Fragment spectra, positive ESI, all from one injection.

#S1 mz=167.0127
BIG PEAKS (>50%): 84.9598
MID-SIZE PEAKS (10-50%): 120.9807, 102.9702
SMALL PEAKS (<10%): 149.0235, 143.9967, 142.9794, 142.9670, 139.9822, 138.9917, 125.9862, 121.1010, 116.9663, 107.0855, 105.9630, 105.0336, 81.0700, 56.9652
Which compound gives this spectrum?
Reads as inorganic or metal-containing ion. Eluted at 0.9 min.

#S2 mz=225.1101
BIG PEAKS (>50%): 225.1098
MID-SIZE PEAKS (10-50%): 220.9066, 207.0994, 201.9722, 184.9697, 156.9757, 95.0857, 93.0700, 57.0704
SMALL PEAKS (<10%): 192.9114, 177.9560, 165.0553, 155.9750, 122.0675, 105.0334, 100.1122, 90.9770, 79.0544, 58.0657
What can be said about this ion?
Tentative composition C10H18NaO4+. This spectrum alone may not be enough to confirm it. Eluted at 1.5 min.

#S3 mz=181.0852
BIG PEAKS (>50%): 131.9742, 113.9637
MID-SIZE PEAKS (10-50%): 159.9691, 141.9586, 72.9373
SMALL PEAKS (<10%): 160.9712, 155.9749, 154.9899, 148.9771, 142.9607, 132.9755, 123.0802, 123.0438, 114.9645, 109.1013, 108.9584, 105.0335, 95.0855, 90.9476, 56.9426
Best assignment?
Reads as inorganic or metal-containing ion. Eluted at 0.9 min.

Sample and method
MS platform: Q Exactive
Method: C18 RP UHPLC positive, Q Exactive
Run type: blank
Study: Neurogerm Core buffer-stored samples.
